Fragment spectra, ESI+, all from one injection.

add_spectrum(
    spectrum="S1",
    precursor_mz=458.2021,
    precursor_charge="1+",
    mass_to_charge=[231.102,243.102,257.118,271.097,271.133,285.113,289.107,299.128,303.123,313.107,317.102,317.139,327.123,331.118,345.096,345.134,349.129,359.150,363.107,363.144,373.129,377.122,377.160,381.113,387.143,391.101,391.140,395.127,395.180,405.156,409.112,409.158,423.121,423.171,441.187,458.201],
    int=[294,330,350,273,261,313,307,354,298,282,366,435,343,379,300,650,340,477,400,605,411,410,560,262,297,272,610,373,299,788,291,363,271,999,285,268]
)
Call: Fragment formulas: 405.156 C21H25O8+, 345.134 C19H21O6+. The ion is C21H32NO10+. RT = 306 s

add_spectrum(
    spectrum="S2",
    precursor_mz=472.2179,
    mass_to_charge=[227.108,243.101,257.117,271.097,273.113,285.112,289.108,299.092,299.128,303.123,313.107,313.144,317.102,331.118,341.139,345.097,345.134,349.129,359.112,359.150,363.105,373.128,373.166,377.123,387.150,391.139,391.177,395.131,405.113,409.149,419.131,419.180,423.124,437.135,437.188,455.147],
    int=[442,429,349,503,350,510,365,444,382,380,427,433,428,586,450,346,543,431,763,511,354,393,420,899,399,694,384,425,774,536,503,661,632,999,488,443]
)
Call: Main product ions: 391.139 C20H23O8+, 377.123 C19H21O8+. The ion is C22H34NO10+. RT = 306 s

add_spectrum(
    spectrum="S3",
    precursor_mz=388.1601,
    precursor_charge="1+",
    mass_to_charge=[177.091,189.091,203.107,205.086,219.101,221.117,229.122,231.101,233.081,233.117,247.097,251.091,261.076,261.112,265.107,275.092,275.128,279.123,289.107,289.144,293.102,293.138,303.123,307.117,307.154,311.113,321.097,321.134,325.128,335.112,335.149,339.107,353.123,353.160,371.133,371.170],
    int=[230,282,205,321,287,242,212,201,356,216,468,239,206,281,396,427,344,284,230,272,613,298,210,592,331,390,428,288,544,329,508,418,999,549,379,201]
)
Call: Fragments: 311.113 C15H19O7+, 293.102 C15H17O6+, 275.092 C15H15O5+, 265.107 C14H17O5+, 247.097 C14H15O4+, 205.086 C12H13O3+. Ion C17H26NO9+, likely [M+NH4]+ of C17H22O9; structure open. RT = 307 s

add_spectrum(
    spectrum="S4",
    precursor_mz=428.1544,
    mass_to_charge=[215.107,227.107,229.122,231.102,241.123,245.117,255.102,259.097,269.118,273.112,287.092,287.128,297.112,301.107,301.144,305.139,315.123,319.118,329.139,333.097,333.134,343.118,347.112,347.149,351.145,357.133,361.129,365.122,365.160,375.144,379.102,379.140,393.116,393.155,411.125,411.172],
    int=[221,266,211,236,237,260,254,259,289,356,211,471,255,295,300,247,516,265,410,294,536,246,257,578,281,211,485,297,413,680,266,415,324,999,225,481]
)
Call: Peaks explained: 333.134 C18H21O6+, 315.123 C18H19O5+, 287.128 C17H19O4+. Ion C19H26NO10+, likely [M+NH4]+ of C19H22O10; structure open. RT = 308 s

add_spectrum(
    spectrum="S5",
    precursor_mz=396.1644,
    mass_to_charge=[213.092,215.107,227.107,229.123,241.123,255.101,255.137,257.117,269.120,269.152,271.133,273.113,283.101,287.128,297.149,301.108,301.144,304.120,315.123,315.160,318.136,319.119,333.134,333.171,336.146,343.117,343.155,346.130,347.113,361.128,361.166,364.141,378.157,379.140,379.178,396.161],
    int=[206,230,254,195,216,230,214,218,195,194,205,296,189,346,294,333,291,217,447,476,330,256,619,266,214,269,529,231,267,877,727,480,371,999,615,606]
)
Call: Neutral losses: NH3 to 379.140, H2O + NH3 to 361.128. RT = 313 s

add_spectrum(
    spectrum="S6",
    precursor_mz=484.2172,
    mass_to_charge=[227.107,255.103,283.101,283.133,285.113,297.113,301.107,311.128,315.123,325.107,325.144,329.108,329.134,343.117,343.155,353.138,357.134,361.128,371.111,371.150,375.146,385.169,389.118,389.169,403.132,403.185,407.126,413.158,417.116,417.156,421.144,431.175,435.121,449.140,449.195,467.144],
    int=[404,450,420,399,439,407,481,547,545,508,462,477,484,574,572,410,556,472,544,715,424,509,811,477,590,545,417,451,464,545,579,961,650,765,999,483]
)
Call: Fragments: 371.150 C21H23O6+, 357.134 C20H21O6+, 343.155 C20H23O5+. The ion is C23H34NO10+. Some main peaks are unassigned, so the spectrum may be mixed. RT = 320 s

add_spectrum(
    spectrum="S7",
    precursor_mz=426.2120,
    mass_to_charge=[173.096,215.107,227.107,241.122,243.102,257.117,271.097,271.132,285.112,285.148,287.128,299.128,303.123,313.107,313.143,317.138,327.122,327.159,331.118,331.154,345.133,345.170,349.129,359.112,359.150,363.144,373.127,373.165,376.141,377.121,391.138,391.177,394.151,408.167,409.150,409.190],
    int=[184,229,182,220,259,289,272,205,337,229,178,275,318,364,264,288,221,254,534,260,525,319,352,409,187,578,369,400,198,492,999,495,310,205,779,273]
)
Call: Neutral losses: H2O + NH3 to 391.177. Fragment formulas: 391.177 C21H27O7+, 331.118 C18H19O6+. Ion C21H32NO8+, likely [M+NH4]+ of C21H28O8; structure open. RT = 322 s

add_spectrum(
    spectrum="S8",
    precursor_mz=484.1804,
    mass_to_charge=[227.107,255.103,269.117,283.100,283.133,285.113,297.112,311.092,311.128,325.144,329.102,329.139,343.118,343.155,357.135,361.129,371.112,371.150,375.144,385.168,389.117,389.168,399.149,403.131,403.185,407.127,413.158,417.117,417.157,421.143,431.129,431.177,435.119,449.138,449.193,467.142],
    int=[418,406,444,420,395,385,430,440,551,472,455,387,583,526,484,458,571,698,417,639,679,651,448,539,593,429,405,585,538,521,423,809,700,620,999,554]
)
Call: Fragments: 371.150 C21H23O6+, 343.118 C19H19O6+, 311.128 C19H19O4+. Ion C22H30NO11+, likely [M+NH4]+ of C22H26O11; structure open. RT = 323 s

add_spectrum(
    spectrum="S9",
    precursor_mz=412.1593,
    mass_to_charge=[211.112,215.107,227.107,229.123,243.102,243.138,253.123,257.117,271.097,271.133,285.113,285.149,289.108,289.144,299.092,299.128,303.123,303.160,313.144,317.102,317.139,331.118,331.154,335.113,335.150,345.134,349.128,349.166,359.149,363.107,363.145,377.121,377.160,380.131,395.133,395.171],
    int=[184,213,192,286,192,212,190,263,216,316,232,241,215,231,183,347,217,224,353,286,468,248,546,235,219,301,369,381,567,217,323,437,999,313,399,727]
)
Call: Main product ions: 317.139 C18H21O5+, 299.128 C18H19O4+. Ion C19H26NO9+, likely [M+NH4]+ of C19H22O9; structure open. RT = 325 s

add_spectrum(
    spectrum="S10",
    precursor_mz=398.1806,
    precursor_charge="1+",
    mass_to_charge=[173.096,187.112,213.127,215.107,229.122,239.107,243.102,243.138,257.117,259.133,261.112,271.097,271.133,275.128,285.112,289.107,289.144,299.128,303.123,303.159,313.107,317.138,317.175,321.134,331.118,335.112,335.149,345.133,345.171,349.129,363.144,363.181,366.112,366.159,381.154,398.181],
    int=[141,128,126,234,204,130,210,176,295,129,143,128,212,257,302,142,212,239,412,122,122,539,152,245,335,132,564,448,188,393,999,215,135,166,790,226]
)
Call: Fragment formulas: 349.129 C18H21O7+, 335.149 C18H23O6+, 317.138 C18H21O5+, 303.123 C17H19O5+. Ion C19H28NO8+, likely [M+NH4]+ of C19H24O8; structure open. RT = 326 s

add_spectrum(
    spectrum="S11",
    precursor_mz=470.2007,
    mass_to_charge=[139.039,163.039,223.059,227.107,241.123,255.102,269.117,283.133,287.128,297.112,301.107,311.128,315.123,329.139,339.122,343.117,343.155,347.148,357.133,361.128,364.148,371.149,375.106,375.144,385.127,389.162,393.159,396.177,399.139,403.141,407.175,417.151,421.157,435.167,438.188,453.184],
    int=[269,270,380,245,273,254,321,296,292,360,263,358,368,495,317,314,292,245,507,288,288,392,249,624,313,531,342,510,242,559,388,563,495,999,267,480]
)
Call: Peaks explained: 435.167 C22H27O9+, 403.141 C21H23O8+, 389.162 C21H25O7+, 375.144 C20H23O7+. Ion C22H32NO10+, likely [M+NH4]+ of C22H28O10; structure open. RT = 328 s

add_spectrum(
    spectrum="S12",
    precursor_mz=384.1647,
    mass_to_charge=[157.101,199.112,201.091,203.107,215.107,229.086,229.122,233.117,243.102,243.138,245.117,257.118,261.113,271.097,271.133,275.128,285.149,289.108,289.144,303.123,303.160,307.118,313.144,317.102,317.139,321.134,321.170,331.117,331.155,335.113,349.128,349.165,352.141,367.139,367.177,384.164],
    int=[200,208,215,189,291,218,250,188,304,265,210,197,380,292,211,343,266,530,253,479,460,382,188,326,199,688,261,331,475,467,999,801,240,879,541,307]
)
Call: Neutral losses: NH3 to 367.139, CH4O to 352.141, H2O + NH3 to 349.128. Fragments: 367.139 C18H23O8+, 335.113 C17H19O7+, 321.134 C17H21O6+, 307.118 C16H19O6+, 303.123 C17H19O5+, 289.108 C16H17O5+. The ion is C18H26NO8+. RT = 329 s

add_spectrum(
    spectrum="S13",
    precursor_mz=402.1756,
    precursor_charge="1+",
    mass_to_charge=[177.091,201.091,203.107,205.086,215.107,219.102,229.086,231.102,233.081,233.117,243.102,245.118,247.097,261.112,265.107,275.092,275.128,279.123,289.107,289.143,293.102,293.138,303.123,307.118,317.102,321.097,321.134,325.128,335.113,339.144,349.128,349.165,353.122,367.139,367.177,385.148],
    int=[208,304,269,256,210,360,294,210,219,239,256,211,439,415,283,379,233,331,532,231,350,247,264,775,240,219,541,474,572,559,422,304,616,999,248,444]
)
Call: Fragments: 339.144 C17H23O7+, 335.113 C17H19O7+, 321.134 C17H21O6+, 307.118 C16H19O6+. Ion C18H28NO9+, likely [M+NH4]+ of C18H24O9; structure open. RT = 331 s

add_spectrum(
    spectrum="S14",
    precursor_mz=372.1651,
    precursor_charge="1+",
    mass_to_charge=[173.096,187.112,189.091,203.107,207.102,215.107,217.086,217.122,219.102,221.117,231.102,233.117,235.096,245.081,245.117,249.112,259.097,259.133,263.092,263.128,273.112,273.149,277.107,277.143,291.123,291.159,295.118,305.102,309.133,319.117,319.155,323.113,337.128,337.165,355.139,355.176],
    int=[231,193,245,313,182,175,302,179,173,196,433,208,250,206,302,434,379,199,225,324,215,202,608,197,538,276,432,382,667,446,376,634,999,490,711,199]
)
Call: Main product ions: 323.113 C16H19O7+, 309.133 C16H21O6+, 277.107 C15H17O5+. Ion C17H26NO8+, likely [M+NH4]+ of C17H22O8; structure open. RT = 331 s

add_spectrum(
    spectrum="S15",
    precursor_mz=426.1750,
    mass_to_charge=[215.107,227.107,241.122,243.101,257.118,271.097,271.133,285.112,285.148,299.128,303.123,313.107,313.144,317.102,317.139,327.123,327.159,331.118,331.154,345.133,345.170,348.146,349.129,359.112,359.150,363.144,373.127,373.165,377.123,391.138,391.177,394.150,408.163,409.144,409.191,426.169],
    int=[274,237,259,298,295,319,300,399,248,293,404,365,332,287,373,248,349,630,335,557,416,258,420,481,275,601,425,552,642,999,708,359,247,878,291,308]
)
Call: Neutral losses: CH4O to 394.150. Fragments: 377.123 C19H21O8+, 363.144 C19H23O7+, 349.129 C18H21O7+, 345.133 C19H21O6+, 331.118 C18H19O6+, 303.123 C17H19O5+. The ion is C20H28NO9+. RT = 333 s

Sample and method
Source given for the study: environmental samples
MS platform: Q Exactive
Preparation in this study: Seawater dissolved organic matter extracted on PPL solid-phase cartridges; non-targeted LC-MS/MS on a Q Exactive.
Extract: PPL solid-phase extraction
Setting: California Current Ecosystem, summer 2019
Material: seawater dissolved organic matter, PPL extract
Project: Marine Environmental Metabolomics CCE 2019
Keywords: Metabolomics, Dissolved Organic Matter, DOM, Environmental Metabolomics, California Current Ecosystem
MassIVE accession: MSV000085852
